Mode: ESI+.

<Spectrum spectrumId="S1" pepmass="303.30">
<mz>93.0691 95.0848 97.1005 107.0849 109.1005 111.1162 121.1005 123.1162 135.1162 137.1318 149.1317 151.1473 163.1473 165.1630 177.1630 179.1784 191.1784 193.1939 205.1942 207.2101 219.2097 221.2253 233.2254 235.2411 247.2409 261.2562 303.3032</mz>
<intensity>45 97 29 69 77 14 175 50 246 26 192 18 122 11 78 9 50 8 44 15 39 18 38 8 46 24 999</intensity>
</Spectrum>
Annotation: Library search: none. No confident formula. By mass alone: 111.1162 C8H15+, 97.1005 C7H13+, 95.0848 C7H11+, 93.0691 C7H9+. RT = 2144 s

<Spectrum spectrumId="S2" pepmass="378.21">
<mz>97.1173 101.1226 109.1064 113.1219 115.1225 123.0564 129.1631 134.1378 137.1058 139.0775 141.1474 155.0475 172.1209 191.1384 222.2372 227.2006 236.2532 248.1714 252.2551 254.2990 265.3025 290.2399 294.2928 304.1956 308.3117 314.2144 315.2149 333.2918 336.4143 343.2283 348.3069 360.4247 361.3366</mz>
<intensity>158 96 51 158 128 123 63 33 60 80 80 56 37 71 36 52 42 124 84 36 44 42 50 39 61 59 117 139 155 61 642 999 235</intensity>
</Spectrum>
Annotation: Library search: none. No confident formula. By mass alone: 137.1058 C8H13N2+, 129.1631 C9H21+, 115.1225 C6H15N2+. RT = 2446 s

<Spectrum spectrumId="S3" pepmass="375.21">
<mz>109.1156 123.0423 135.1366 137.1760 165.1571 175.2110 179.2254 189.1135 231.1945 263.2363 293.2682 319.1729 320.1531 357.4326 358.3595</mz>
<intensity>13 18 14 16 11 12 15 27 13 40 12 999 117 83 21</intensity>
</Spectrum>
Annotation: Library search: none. No confident formula. RT = 2493 s

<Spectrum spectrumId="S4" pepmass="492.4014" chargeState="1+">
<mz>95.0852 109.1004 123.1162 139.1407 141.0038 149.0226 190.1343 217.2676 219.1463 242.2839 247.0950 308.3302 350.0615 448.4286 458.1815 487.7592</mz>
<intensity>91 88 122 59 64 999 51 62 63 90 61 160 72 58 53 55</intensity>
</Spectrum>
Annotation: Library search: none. No confident formula. By mass alone: 123.1162 C9H15+, 109.1004 C8H13+, 95.0852 C7H11+. RT = 2677 s

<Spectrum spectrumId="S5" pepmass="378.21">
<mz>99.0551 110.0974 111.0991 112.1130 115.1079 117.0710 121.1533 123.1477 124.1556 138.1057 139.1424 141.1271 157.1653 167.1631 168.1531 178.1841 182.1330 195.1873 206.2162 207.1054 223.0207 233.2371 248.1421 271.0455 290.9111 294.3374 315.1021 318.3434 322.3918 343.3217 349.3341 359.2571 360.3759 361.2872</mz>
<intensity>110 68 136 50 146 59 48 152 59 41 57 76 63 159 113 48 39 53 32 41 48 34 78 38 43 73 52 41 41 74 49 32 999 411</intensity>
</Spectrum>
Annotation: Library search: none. No confident formula. By mass alone: 141.1271 C9H17O+, 99.0551 C4H7N2O+. RT = 2727 s

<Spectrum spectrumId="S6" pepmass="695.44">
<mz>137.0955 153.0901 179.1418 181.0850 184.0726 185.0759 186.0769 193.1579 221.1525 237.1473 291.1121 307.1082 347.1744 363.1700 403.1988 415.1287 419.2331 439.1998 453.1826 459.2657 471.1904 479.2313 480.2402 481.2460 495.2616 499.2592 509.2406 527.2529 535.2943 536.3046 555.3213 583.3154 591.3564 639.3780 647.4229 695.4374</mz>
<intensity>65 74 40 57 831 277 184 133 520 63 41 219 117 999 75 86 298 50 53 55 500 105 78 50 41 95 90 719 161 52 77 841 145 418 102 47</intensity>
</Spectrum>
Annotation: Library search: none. No confident formula. By mass alone: 137.0955 C9H13O+. RT = 2925 s

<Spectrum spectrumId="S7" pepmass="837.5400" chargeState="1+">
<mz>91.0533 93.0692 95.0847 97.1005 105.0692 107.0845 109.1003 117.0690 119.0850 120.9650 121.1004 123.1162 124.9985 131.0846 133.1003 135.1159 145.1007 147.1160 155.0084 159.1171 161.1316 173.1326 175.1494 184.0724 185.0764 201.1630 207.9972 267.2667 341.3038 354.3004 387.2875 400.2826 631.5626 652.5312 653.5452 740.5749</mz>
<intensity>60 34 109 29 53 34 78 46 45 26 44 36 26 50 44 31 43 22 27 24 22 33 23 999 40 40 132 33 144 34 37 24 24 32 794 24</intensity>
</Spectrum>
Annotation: A weak lead: PS 40:6, C46H78NO10P, [M+H]+. The selected precursor is its M+1 isotope peak. RT = 3115 s

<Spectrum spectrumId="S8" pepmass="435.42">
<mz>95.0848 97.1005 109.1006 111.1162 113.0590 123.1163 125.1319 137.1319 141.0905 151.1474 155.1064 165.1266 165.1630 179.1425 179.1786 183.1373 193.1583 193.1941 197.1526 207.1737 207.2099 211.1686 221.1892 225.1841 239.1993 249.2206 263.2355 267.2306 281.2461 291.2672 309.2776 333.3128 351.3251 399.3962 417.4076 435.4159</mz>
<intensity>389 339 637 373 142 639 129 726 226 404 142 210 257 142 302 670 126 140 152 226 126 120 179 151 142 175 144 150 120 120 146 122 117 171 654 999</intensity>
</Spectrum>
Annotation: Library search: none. No confident formula. By mass alone: 165.1630 C12H21+, 165.1266 C11H17O+, 155.1064 C9H15O2+, 151.1474 C11H19+, 141.0905 C8H13O2+, 137.1319 C10H17+, 125.1319 C9H17+, 123.1163 C9H15+, 111.1162 C8H15+, 109.1006 C8H13+, 97.1005 C7H13+, 95.0848 C7H11+. RT = 3164 s

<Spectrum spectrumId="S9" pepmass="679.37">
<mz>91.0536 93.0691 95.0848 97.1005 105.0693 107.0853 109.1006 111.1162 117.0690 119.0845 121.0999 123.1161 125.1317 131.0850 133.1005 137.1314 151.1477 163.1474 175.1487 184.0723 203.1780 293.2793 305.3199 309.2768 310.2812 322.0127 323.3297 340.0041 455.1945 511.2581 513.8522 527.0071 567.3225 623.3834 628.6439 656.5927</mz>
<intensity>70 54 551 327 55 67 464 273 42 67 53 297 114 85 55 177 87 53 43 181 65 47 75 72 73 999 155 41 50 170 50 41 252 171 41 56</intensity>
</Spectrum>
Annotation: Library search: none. No confident formula. By mass alone: 163.1474 C12H19+, 151.1477 C11H19+, 137.1314 C10H17+, 133.1005 C10H13+, 131.0850 C10H11+, 125.1317 C9H17+, 123.1161 C9H15+, 121.0999 C9H13+, 119.0845 C9H11+, 111.1162 C8H15+, 109.1006 C8H13+, 107.0853 C8H11+, 105.0693 C8H9+, 97.1005 C7H13+, 95.0848 C7H11+, 93.0691 C7H9+, 91.0536 C7H7+. RT = 3454 s

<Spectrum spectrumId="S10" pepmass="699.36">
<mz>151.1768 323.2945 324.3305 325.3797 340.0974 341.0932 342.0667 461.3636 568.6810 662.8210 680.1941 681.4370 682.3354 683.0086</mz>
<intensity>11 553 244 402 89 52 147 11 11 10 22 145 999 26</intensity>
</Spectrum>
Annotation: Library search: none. No confident formula. RT = 3590 s

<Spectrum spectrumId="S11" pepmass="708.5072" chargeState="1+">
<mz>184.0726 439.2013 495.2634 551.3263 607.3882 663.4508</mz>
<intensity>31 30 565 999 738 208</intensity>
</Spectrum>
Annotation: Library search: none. No confident formula. RT = 3603 s

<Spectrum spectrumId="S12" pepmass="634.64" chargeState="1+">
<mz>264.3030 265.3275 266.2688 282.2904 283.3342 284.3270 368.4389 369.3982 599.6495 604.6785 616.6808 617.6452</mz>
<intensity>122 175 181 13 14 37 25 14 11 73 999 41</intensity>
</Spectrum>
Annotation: Likely inorganic or metal-containing ion. This scan alone may not settle the call. RT = 4005 s

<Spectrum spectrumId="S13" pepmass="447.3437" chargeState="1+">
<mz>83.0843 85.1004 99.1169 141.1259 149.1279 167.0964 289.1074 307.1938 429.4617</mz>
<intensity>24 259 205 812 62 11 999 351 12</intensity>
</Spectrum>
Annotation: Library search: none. No confident formula. By mass alone: 149.1279 C6H17N2O2+, 99.1169 C7H15+, 85.1004 C6H13+. RT = 4033 s

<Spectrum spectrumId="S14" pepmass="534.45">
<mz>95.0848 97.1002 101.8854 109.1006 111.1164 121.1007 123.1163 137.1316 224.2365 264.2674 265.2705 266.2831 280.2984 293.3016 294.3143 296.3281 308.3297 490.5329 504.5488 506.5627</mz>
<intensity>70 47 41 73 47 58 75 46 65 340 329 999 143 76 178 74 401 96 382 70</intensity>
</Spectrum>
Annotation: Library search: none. No confident formula. By mass alone: 123.1163 C9H15+, 121.1007 C9H13+, 109.1006 C8H13+, 95.0848 C7H11+. RT = 4100 s

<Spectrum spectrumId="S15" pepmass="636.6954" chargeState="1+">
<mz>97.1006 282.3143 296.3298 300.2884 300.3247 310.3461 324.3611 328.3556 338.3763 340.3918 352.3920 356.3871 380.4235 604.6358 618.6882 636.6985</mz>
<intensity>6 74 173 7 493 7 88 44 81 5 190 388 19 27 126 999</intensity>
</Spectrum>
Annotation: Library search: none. No confident formula. RT = 4305 s

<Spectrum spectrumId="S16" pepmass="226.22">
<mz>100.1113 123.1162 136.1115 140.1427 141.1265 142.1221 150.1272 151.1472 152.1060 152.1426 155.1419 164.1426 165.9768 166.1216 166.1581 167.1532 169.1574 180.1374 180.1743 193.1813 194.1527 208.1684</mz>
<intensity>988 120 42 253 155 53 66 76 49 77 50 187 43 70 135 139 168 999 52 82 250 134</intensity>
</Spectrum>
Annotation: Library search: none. No confident formula. RT = 4600 s

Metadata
Species: Homo sapiens
Acquired on: LTQ Orbitrap Velos
Method: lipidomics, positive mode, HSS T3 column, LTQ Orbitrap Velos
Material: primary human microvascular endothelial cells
Time: 12 h
Extract: MPLEx chloroform phase (lipids)
Treatment: mock infection
Title: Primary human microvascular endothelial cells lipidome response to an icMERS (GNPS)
Keywords: omics, lipidomics, MERS-CoV
